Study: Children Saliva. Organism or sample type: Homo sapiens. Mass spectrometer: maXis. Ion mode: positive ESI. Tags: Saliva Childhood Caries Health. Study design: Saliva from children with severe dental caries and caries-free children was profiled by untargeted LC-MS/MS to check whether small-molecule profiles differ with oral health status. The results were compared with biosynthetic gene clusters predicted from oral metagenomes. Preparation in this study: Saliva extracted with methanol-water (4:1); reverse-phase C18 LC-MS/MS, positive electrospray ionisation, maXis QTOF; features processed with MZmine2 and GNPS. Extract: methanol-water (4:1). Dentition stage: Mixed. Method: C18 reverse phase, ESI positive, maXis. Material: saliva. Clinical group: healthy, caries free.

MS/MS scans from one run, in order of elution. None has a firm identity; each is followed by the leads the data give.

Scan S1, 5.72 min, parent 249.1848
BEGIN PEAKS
(118.0816 42)
(151.1474 60) <C11H19+ (loss of C5H6O2)>
(161.0962 999) <C11H13O+ (loss of C5H12O)>
(162.1001 221)
(168.8919 41)
(176.1191 146) <C12H16O+•>
(193.1198 50)
(207.1099 47)
(230.2475 51)
(249.1843 688) <precursor>
END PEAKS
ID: Likely formula C16H24O2 ([M+H]+, ion C16H25O2+). This scan alone may not settle the call.

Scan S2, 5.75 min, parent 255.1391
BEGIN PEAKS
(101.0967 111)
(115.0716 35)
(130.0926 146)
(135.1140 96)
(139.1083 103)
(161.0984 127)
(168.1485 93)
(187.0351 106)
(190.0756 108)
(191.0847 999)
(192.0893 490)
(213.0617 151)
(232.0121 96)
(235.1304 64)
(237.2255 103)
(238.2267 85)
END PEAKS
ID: Tentative composition C17H19O2+. This scan alone may not settle the call.

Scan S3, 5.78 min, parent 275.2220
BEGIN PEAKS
(97.1053 53)
(109.0992 88)
(165.1656 47)
(183.1739 724) <C12H23O+ (loss of C3H8O3)>
(184.1732 62)
(201.1867 34)
(235.1644 109)
(238.9809 37)
(239.1997 83) <C15H27O2+ (loss of 2 H2O)>
(242.2099 33)
(255.2254 32)
(256.2644 50)
(257.2117 999) <C15H29O3+ (loss of H2O)>
(258.2126 116)
(259.2266 46)
(273.2664 25)
END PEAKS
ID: Likely the lipid MG 12:0 (C15H30O4, [M+H]+). This scan alone may not settle the call.

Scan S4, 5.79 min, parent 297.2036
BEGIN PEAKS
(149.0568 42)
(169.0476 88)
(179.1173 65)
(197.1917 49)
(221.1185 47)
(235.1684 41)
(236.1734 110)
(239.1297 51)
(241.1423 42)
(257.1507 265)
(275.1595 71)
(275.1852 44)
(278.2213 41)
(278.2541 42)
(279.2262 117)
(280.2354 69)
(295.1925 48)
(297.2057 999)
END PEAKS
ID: The ion is C15H30NaO4+. Another ion of the same compound would help confirm this.

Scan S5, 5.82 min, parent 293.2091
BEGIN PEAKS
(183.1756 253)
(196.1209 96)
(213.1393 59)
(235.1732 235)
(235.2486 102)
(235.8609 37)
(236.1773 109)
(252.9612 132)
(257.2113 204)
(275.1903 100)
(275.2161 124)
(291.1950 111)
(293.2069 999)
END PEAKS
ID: The ion is C16H30NaO3+. Another ion of the same compound would help confirm this.

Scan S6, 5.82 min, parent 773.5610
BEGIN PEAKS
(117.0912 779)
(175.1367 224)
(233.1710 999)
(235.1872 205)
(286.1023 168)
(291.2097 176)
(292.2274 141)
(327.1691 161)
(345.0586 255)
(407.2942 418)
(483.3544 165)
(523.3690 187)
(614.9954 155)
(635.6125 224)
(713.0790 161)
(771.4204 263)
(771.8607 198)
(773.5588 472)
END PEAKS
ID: Tentative composition C39H81O14+. This scan alone may not settle the call. Some main peaks are unassigned, so the spectrum may be mixed.

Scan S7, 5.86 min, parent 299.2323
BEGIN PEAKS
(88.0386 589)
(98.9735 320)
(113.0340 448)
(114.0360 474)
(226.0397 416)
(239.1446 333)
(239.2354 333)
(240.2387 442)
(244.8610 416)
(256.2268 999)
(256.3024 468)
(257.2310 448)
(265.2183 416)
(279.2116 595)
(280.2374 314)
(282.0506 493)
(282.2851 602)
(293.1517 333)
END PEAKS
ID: Losses from the precursor: HNCO to 256.2268. Small ions: 113.0340 C4H5N2O2+, 88.0386 C3H6NO2+. No formula scored well. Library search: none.

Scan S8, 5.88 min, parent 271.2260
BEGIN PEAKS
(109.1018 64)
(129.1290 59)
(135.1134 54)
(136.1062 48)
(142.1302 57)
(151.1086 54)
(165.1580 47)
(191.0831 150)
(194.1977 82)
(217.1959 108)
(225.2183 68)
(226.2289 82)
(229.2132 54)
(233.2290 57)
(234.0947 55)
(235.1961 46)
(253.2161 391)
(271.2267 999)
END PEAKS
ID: Tentative composition C16H31O3+.

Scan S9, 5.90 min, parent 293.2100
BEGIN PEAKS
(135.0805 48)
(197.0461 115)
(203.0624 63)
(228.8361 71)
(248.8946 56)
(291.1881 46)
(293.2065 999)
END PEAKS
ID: Tentative composition C16H30NaO3+. Another ion of the same compound would help confirm this.

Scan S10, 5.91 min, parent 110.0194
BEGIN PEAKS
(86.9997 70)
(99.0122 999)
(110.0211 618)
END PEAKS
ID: Reads as magnesium adduct ion (MgC2H7O2Na+). This scan alone may not settle the call.

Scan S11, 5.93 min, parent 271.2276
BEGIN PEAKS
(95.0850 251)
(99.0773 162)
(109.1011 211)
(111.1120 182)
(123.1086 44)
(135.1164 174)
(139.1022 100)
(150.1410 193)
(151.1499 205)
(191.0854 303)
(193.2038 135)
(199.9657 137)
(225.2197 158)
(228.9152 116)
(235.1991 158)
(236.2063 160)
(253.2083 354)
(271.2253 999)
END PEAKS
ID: Tentative composition C16H31O3+. This scan alone may not settle the call.

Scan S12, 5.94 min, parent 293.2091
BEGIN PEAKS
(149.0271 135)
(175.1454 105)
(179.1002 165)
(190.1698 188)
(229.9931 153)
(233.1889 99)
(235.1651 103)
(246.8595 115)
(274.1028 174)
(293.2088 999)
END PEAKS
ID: The ion is C16H30NaO3+. Another ion of the same compound would help confirm this.

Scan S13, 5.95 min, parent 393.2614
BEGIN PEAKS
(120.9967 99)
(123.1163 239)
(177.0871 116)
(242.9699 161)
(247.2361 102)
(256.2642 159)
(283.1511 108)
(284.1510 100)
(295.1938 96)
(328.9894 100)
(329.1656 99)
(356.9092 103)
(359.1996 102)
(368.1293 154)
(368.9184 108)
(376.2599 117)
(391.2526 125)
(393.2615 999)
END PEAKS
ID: Tentative composition C21H38NaO5+. Another ion of the same compound would help confirm this.

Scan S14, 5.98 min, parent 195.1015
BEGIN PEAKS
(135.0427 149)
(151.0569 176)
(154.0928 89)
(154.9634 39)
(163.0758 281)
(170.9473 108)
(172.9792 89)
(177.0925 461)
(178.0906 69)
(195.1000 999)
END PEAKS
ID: The ion is C11H15O3+. This scan alone may not settle the call.

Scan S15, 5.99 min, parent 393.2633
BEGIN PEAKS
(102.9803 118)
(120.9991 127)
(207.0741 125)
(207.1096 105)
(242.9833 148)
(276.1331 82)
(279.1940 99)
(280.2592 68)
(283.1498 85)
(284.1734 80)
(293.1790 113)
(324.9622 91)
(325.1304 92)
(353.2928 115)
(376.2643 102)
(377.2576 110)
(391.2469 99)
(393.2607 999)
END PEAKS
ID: Tentative composition C21H38NaO5+. Another ion of the same compound would help confirm this.

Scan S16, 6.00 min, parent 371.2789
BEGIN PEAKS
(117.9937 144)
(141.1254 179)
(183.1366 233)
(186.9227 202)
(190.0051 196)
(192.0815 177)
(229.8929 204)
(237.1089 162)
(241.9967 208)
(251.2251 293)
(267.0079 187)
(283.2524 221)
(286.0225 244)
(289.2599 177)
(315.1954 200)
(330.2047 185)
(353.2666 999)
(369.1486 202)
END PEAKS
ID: Tentative composition C21H39O5+. Some main peaks are unassigned, so the spectrum may be mixed.

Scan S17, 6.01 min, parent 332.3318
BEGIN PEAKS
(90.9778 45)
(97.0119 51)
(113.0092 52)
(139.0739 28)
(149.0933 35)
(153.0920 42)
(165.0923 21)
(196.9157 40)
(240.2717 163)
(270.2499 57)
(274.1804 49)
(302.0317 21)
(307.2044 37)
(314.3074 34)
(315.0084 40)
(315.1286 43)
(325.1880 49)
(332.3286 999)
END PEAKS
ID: The ion is C23H42N+.

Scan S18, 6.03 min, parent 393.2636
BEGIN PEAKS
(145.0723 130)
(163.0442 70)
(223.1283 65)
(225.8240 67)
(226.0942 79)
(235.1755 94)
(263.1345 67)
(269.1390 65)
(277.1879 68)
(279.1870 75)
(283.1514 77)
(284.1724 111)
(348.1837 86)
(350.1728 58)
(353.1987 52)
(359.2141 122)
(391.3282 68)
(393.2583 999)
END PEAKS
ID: Tentative composition C21H38NaO5+. Another ion of the same compound would help confirm this.

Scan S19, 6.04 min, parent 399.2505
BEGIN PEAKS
(80.9466 41)
(101.0947 73)
(102.1066 37)
(155.0438 39)
(157.0147 49)
(199.0727 367) <C6H16O5P+>
(200.0786 51)
(218.9565 44)
(231.0491 36)
(258.9115 44)
(281.1725 37)
(299.1615 898) <C12H28O6P+ from *OP(=O)(OCCOCCCC)OCCOCCCC>
(300.1602 97)
(301.1720 36)
(341.0915 45)
(357.1456 52)
(386.9554 40)
(399.2484 999) <precursor>
END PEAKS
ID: Likely Tri(butoxyethyl)phosphate, CCCCOCCOP(=O)(OCCOCCCC)OCCOCCCC (C18H39O7P, [M+H]+). Class: Organic phosphoric acids and derivatives. This scan alone may not settle the call.
Possible structures for C18H39O7P [M+H]+ (probability): 0.89 Tri(butoxyethyl)phosphate, CCCCOCCOP(=O)(OCCOCCCC)OCCOCCCC | 0.11 none of these

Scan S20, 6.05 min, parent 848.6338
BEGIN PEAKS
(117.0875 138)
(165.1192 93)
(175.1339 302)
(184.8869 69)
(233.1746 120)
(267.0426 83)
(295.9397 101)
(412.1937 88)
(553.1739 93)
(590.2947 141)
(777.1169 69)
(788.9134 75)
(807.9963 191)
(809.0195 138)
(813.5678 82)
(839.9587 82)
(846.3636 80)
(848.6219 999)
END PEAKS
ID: Tentative composition C42H90NO15+. Another ion of the same compound would help confirm this.

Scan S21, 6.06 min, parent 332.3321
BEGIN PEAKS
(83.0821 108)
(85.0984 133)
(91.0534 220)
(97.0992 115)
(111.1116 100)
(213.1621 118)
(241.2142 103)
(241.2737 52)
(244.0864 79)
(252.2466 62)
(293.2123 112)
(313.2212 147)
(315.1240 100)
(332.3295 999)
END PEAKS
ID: Tentative composition C23H42N+.

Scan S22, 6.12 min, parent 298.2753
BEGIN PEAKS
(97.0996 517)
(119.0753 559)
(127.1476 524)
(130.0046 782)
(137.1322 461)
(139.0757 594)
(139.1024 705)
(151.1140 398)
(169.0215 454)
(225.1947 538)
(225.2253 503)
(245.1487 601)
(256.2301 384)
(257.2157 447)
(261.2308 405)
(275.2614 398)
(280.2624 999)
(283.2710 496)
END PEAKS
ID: The ion is C18H36NO2+. Some main peaks are unassigned, so the spectrum may be mixed.

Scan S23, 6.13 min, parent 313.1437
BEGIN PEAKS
(91.0541 999) <C7H7+>
(92.0565 54)
(141.0823 37)
(149.0235 619) <C8H5O3+>
(150.0278 110)
(185.0827 80)
(205.0848 89) <C12H13O3+>
(221.9808 59)
(241.0340 64)
(259.0985 79)
(265.1426 64)
(268.0769 42)
(279.2404 62)
(292.1768 51)
(295.2306 69)
END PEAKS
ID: [M+H]+ of C19H20O4; a weak lead is Benzyl butyl phthalate, CCCCOC(=O)c1ccccc1C(=O)OCc1ccccc1 or something close to it. Class: Benzene and substituted derivatives. This scan alone may not settle the call.
Possible structures for C19H20O4 [M+H]+ (probability): 0.52 Benzyl butyl phthalate, CCCCOC(=O)c1ccccc1C(=O)OCc1ccccc1 | 0.48 none of these

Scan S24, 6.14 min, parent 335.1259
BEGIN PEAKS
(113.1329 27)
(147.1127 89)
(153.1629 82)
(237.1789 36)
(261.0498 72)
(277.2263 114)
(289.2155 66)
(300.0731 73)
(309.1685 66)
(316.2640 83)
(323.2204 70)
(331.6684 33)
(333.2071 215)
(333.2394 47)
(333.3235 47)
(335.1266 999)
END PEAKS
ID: The ion is C19H20NaO4+. Another ion of the same compound would help confirm this.

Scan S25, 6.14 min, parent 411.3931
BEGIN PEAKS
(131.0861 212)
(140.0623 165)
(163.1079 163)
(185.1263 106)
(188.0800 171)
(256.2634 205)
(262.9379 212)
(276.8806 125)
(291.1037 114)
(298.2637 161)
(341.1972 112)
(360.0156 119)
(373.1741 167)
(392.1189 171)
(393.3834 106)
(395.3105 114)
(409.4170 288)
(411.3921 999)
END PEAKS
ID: Losses from the precursor: H2O to 393.3834. Small ions: 131.0861 C10H11+. No formula scored well. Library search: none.
